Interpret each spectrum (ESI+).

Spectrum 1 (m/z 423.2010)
# above 33% of base peak
308.140 [C18H18N3O2+] 280.143 [C17H18N3O+]
# 8-33%
400.206 386.211 376.221 342.258 327.120 309.133 [C17H17N4O2+] 308.111 300.162 294.091 [C21H12NO+] 281.137 [C16H17N4O+] 280.110 248.083 [C15H10N3O+] 229.002 214.925 120.083
# below 8%
339.349 283.086
Assignment: Ion C23H27N4O4+, likely [M+H]+ of C23H26N4O4; structure open. Likely class: Carboxylic acids and derivatives. This scan alone may not settle the call. (p = 0.89). Retention 309 s.
Candidates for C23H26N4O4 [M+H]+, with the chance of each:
- CCC(C)C(NC(=O)c1cc2c(cn1)[nH]c1ccccc12)C(=O)N1CCCC1C(=O)O 15%
- CC(C)CC(NC(=O)c1cc2c(cn1)[nH]c1ccccc12)C(=O)N1CCCC1C(=O)O 12%
- not listed 73%

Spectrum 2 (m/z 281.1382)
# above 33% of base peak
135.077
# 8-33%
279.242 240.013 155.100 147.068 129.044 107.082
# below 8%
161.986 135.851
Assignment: Composition C15H21O5+; not identified further. This scan alone may not settle the call. Much of the strong signal is not assigned to this ion. Retention 314 s.

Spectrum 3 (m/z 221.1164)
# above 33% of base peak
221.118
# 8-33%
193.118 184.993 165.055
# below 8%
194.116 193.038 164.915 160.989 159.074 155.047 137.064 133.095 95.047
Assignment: Composition C13H17O3+; not identified further. This scan alone may not settle the call. Retention 344 s.

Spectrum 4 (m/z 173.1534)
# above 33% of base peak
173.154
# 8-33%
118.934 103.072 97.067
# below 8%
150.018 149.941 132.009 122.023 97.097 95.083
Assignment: Tentative composition C10H21O2+. Retention 330 s.

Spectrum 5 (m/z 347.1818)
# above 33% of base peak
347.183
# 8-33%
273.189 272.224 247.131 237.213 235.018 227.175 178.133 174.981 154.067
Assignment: Tentative composition C18H28NaO5+. Another ion of the same compound would help confirm this. Retention 338 s.

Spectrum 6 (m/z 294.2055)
# above 33% of base peak
221.119 [C13H17O3+ (C4H11N lost)]
# 8-33%
278.190 277.291 277.179 [C17H25O3+ (NH3 lost)] 252.883 222.111 [C12H16NO3+ (C5H12 lost)] 195.085 193.121 [C12H17O2+] 179.106 [C11H15O2+] 165.061 165.048
# below 8%
278.843 221.050 194.125 175.113 [C12H15O+] 116.071 [C5H10NO2+]
Assignment: Ion C17H28NO3+, likely [M+H]+ of C17H27NO3; structure open. (p = 0.75). Retention 345 s.

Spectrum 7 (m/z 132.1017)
# above 33% of base peak
132.101 [C6H14NO2+ (precursor)] 86.096 [C5H12N+ (CH2O2 lost)]
# below 8%
86.071
Assignment: Ion C6H14NO2+, likely [M+H]+ of C6H13NO2; structure open. Likely class: Carboxylic acids and derivatives. This scan alone may not settle the call. (p = 0.87). Retention 318 s.
Candidates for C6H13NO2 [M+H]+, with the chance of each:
- Isoleucine, CCC(C)C(N)C(=O)O 30%
- Leucine, CC(C)CC(N)C(=O)O 4%
- not listed 66%

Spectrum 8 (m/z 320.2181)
# above 33% of base peak
166.085 [C9H12NO2+] 120.083
# 8-33%
275.217 274.214 [C18H28NO+ (CH2O2 lost)] 167.092 116.082 89.014
# below 8%
303.211 297.863 276.860 261.176 240.919 166.195 131.043 97.096
Assignment: Tentatively Phe-C10:0, CCCCCCCCCC(=O)NC(Cc1ccccc1)C(=O)O (C19H29NO3, [M+H]+). (p = 0.52). Retention 343 s.
Candidates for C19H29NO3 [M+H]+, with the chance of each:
- Phe-C10:0, CCCCCCCCCC(=O)NC(Cc1ccccc1)C(=O)O 52%
- 2-(3,7-dimethyloctanoylamino)-3-phenylpropanoic acid, CC(C)CCCC(C)CC(=O)NC(Cc1ccccc1)C(=O)O 11%
- not listed 37%

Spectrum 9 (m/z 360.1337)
# above 33% of base peak
360.133 [C21H18N3O3+ (precursor)] 314.126 [C20H16N3O+ (CH2O2 lost)]
# 8-33%
315.134 213.069 [C17H9+] 185.071 [C11H9N2O+]
# below 8%
355.161 344.164 338.089 331.176 317.218 314.073 298.165 298.122 297.108 296.125 239.239 233.171 225.102 [C14H13N2O+] 195.063 167.057 163.065 163.006 142.093
Assignment: Tentatively O=C(NC(Cc1ccccc1)C(=O)O)c1nccc2c1[nH]c1ccccc12 (C21H17N3O3, [M+H]+). Likely class: Carboxylic acids and derivatives. This scan alone may not settle the call. (p = 0.69). Retention 315 s.
Candidates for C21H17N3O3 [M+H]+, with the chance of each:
- O=C(NC(Cc1ccccc1)C(=O)O)c1nccc2c1[nH]c1ccccc12 69%
- O=C(NC(Cc1ccccc1)C(=O)O)c1cc2c(cn1)[nH]c1ccccc12 6%
- not listed 25%

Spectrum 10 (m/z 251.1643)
# above 33% of base peak
251.166 [C15H23O3+ (precursor)]
# 8-33%
195.103 [C11H15O3+ (C4H8 lost)]
# below 8%
82.053
Assignment: Tentative composition C15H23O3+. This scan alone may not settle the call. (p = 0.87). Retention 317 s.

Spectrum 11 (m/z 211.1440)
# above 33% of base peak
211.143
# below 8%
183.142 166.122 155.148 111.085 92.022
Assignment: Composition C11H19N2O2+; not identified further. This scan alone may not settle the call. Retention 327 s.

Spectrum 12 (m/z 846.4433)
# above 33% of base peak
437.196 432.240 416.212 415.212 [C24H31O6+]
# 8-33%
808.001 543.918 513.126 477.191 437.155 433.240 415.151 399.150 [C15H27O12+] 304.916 283.149 [C22H19+] 281.135 281.077 [C17H13O4+] 245.110 230.150 136.081 135.077 119.087 [C9H11+]
# below 8%
706.347 693.972 603.182 [C33H31O11+] 523.213 433.272 [C29H37O3+] 431.088 416.155 382.120 [C28H16NO+] 379.264 [C26H35O2+] 370.003 [C13H8NO12+] 352.962 345.955 314.995 306.288 272.118
Assignment: Tentative composition C48H64NO12+. Another ion of the same compound would help confirm this. (p = 0.75). Retention 315 s.

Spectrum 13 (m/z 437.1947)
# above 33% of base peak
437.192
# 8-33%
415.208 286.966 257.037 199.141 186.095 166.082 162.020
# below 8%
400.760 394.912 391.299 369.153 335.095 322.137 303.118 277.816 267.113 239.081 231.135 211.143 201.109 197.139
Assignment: Tentative composition C24H30NaO6+. Another ion of the same compound would help confirm this. Retention 316 s.

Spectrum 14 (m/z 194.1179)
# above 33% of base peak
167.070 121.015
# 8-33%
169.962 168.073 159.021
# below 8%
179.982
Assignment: Tentative composition C11H16NO2+. Another ion of the same compound would help confirm this. Retention 316 s.

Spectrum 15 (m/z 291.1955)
# above 33% of base peak
291.192 [C18H27O3+ (precursor)] 249.186 [C16H25O2+ (C2H2O lost)]
# 8-33%
233.147 208.995 161.104
# below 8%
289.166 272.108 259.169 [C17H23O2+ (CH4O lost)] 255.231 250.191 250.097 249.111 237.201 235.132 [C14H19O3+ (C4H8 lost)] 234.130 233.912 215.070 211.147 [C16H19+ (C2H8O3 lost)] 203.190 191.108 [C12H15O2+] 190.959
Assignment: Tentative composition C18H27O3+. This scan alone may not settle the call. (p = 0.88). Retention 342 s.

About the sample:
Source: Staphylococcus epidermidis
Instrument: maXis
Study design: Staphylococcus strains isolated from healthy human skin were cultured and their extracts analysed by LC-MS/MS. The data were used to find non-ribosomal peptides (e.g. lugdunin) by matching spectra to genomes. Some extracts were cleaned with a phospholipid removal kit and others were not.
Setting: healthy human skin isolate
Material: bacterial culture supernatant extract
Medium: Tryptic Soy Broth
Extract: methanol
Data set: Staphylococcus healthy skin isolates
Accession: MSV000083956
